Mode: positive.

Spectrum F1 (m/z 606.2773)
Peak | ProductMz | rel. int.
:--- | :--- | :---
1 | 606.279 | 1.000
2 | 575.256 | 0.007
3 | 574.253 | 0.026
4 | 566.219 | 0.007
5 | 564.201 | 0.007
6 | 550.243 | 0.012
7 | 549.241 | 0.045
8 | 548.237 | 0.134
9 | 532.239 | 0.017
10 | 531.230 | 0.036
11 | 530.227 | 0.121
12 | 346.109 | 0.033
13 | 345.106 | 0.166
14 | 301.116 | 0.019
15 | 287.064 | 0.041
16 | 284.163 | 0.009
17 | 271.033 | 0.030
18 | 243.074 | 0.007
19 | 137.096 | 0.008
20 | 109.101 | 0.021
Precursor loses CH4O to 574.253. Ion C31H41N3NaO8+, likely [M+Na]+ of C31H41N3O8; structure open. Estimated probability 0.87. Eluted at 19.0 min.

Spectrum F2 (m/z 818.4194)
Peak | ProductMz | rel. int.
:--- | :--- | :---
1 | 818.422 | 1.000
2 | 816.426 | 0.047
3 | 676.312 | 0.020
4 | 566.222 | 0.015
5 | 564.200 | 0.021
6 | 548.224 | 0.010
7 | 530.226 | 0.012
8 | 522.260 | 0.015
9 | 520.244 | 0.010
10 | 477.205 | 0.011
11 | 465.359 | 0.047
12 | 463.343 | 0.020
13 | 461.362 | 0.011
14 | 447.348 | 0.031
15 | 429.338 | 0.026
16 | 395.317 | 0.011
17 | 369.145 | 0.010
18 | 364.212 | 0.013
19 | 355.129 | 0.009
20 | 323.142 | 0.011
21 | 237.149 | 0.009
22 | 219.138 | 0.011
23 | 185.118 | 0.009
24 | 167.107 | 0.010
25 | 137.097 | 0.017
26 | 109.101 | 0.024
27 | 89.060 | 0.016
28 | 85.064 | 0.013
Low-mass fragments fit 167.107 C10H15O2+, 137.097 C9H13O+, 109.101 C8H13+, 89.060 C4H9O2+. Possible markers: 89.060 (polyethylene glycol unit). Eluted at 18.4 min.

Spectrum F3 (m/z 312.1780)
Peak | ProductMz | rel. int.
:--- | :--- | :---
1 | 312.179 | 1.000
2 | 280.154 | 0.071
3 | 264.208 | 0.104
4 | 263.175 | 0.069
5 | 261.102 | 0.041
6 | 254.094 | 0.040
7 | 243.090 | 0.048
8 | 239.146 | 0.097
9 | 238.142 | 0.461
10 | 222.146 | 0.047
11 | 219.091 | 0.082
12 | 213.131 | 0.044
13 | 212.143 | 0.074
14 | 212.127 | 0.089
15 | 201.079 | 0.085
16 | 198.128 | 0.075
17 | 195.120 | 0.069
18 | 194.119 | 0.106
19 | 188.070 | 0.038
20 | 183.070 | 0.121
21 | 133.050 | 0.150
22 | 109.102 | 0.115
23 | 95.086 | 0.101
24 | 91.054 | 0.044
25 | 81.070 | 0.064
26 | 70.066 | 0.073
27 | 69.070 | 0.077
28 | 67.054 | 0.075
Precursor loses CH4O to 280.154. Low-mass fragments fit 133.050 C5H9O4+, 95.086 C7H11+, 91.054 C7H7+, 81.070 C6H9+, 70.066 C4H8N+, 69.070 C5H9+, 67.054 C5H7+. Possible markers: 70.066 (proline immonium). Eluted at 18.7 min.

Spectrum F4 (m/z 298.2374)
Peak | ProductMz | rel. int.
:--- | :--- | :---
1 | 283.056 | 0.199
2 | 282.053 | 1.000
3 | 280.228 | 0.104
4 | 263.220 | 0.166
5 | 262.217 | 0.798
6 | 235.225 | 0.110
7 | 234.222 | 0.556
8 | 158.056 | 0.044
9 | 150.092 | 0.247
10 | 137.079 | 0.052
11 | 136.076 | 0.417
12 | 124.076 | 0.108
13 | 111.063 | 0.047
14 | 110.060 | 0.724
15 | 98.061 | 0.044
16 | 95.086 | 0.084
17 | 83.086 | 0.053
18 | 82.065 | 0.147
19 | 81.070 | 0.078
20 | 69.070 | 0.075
Precursor loses H2O to 280.228, 2 H2O to 262.217, CH2O2 + H2O to 234.222. Ion C17H32NO3+, likely [M+H]+ of C17H31NO3; structure open. Estimated probability 0.86. Eluted at 18.4 min.

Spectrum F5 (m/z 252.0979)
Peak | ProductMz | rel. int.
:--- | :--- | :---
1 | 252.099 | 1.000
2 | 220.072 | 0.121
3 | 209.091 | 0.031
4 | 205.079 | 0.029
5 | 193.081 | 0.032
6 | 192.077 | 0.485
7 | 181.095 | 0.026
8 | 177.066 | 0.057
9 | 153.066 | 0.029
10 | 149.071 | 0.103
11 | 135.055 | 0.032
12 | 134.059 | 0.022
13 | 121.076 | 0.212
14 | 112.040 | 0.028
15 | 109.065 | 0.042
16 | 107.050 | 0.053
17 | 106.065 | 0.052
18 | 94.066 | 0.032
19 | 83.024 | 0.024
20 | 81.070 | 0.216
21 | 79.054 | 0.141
Precursor loses CH4O to 220.072, C2H4O2 to 192.077, C2H5NO2 to 177.066. Ion C11H14N3O4+, likely [M+H]+ of C11H13N3O4; structure open. Estimated probability 0.76. Eluted at 18.8 min.

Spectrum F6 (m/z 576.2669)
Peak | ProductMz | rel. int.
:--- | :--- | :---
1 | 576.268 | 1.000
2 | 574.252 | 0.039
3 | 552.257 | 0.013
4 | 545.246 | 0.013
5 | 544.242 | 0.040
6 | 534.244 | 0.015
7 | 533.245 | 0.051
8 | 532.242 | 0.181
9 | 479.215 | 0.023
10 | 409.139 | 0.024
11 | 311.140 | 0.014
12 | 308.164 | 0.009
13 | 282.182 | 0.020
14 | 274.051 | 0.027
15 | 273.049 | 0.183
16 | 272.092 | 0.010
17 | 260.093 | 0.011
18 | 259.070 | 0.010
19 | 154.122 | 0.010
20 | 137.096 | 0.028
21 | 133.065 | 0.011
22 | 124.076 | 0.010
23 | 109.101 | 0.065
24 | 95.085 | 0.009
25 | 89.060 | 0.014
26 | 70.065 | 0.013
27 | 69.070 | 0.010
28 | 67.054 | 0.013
Precursor loses CH4O to 544.242. Low-mass fragments fit 137.096 C9H13O+, 124.076 C7H10NO+, 109.101 C8H13+, 95.085 C7H11+, 89.060 C4H9O2+, 70.065 C4H8N+, 69.070 C5H9+, 67.054 C5H7+. Eluted at 18.5 min.

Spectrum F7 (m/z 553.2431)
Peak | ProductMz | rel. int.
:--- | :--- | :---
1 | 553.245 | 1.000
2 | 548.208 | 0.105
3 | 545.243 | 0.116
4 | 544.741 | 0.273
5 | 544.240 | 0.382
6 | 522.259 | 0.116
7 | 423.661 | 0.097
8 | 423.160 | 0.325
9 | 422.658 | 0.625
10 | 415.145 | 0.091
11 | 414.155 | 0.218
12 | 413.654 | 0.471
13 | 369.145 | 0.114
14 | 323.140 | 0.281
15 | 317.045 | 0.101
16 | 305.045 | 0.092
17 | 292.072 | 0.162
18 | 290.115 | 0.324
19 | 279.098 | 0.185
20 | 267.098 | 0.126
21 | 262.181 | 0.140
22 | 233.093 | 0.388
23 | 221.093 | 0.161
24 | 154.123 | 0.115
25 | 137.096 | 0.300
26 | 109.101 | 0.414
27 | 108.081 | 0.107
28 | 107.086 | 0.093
Low-mass fragments fit 154.123 C9H16NO+, 137.096 C9H13O+, 109.101 C8H13+, 108.081 C7H10N+, 107.086 C8H11+. Eluted at 18.9 min.

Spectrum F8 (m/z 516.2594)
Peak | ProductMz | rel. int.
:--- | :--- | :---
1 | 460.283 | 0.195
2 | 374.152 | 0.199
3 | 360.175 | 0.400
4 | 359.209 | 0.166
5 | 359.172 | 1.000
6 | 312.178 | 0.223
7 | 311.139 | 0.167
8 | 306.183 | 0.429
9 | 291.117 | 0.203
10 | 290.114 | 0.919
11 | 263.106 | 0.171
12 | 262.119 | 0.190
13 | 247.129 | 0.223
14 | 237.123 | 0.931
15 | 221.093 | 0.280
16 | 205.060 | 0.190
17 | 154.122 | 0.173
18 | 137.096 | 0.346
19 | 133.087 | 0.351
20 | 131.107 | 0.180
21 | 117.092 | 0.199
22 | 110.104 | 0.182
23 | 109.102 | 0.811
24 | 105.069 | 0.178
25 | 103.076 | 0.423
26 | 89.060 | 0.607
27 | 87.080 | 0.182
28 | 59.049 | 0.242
Low-mass fragments fit 137.096 C9H13O+, 133.087 C6H13O3+, 117.092 C6H13O2+, 109.102 C8H13+, 103.076 C5H11O2+, 89.060 C4H9O2+, 87.080 C5H11O+, 59.049 C3H7O+. Possible markers: 133.087 (polyethylene glycol unit), 89.060 (polyethylene glycol unit). Eluted at 18.9 min.

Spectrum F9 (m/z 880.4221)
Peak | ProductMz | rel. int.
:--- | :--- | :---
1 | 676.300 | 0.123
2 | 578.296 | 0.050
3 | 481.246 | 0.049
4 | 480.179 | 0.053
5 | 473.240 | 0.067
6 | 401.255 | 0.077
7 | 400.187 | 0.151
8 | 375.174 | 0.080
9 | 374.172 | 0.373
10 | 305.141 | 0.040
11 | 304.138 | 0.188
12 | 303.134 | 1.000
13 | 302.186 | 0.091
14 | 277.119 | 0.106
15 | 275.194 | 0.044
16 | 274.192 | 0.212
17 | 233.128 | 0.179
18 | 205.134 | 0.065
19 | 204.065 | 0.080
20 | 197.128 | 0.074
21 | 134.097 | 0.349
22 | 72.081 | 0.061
Low-mass fragments fit 134.097 C9H12N+, 72.081 C4H10N+. Eluted at 18.4 min.

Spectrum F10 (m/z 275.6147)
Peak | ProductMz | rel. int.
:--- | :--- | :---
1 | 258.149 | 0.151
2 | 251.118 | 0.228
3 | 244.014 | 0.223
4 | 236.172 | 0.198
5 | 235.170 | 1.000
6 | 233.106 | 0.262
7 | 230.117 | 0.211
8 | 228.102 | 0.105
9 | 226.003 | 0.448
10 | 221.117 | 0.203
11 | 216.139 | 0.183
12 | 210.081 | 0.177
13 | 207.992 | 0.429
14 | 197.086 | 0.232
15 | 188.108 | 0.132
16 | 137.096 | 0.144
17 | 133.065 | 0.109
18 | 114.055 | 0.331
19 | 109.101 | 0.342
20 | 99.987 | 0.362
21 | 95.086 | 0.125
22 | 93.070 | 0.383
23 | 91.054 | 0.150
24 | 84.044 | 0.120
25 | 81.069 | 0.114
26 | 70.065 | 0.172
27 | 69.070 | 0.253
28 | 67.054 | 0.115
Low-mass fragments fit 70.065 C4H8N+, 69.070 C5H9+, 67.054 C5H7+. Possible markers: 70.065 (proline immonium). Eluted at 18.6 min.

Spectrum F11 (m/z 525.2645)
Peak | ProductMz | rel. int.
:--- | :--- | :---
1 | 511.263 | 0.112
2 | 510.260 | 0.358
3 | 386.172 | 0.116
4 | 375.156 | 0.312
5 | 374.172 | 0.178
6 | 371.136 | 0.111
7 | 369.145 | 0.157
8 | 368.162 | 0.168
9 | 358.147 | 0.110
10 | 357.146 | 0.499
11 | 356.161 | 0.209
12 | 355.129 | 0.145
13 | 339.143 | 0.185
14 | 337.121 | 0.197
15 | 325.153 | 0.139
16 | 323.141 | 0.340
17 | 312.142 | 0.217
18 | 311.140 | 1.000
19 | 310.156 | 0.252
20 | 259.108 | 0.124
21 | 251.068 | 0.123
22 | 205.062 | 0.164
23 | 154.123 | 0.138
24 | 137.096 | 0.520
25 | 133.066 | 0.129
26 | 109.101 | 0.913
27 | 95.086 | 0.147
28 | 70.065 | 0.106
Low-mass fragments fit 154.123 C9H16NO+, 137.096 C9H13O+, 109.101 C8H13+, 95.086 C7H11+, 70.065 C4H8N+. Eluted at 18.9 min.

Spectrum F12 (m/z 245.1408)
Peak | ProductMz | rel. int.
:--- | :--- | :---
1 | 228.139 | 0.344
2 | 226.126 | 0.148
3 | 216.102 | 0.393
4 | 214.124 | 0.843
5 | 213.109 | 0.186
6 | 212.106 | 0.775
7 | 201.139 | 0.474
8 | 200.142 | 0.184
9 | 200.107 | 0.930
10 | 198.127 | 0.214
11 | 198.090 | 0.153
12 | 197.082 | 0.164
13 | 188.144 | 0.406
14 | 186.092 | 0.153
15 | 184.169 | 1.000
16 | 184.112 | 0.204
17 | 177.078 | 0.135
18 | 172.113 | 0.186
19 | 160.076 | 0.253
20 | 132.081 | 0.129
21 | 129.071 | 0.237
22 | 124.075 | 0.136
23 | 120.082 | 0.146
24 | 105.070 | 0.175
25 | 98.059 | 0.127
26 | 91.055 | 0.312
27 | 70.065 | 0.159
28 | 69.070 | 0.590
Precursor loses C5H8 to 177.078. Low-mass fragments fit 132.081 C9H10N+, 70.065 C4H8N+, 69.070 C5H9+. Possible markers: 70.065 (proline immonium). Eluted at 18.4 min.

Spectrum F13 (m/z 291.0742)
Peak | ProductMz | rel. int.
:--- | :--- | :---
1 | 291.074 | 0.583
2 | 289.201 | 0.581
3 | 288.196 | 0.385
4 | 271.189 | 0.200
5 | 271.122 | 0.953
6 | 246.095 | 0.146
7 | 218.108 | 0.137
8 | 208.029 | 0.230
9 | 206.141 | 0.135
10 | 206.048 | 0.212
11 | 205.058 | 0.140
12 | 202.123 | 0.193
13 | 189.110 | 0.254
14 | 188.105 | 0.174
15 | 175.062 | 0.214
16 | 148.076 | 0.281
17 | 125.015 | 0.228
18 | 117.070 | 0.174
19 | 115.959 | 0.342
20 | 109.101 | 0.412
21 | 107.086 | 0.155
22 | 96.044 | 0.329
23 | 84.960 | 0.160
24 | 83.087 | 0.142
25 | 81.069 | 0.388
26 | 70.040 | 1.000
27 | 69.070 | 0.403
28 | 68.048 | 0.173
Composition C15H12N2NaO3+; not identified further. This ion alone may not settle the call. Eluted at 19.1 min.

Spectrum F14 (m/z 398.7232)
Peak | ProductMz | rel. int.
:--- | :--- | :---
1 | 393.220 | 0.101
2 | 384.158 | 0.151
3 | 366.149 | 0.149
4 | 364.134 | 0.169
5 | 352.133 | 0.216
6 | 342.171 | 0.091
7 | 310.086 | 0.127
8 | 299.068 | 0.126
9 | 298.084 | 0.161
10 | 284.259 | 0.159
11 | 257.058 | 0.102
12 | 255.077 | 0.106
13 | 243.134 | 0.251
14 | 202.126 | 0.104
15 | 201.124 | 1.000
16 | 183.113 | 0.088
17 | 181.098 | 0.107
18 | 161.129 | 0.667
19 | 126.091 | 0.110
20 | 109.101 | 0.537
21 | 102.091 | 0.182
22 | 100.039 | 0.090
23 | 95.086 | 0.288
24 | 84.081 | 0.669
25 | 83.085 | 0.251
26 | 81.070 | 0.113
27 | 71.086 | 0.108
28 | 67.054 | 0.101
Low-mass fragments fit 161.129 C7H17N2O2+, 109.101 C8H13+, 95.086 C7H11+, 84.081 C5H10N+, 83.085 C6H11+, 81.070 C6H9+, 71.086 C5H11+, 67.054 C5H7+. Possible markers: 84.081 (lysine or pipecolate immonium). Eluted at 18.5 min.

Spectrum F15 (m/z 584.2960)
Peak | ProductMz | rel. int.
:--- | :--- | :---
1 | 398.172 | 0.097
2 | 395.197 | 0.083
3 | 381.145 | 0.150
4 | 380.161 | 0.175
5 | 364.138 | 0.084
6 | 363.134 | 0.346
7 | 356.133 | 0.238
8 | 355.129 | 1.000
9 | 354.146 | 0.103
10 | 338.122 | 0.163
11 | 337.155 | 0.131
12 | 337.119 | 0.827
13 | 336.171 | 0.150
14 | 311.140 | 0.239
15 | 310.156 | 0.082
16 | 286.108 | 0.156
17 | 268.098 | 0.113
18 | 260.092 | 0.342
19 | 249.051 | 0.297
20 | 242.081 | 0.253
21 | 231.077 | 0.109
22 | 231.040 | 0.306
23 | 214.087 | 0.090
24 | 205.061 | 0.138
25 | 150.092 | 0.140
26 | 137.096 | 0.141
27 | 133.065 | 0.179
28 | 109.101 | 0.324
Tentative composition C31H42N3O8+. Estimated probability 0.63. Eluted at 19.0 min.

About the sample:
Species: Streptomyces
MS platform: maXis
Preparation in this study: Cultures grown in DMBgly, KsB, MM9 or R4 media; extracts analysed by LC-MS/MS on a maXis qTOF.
Run details: medium: R4; strain: SW4
Data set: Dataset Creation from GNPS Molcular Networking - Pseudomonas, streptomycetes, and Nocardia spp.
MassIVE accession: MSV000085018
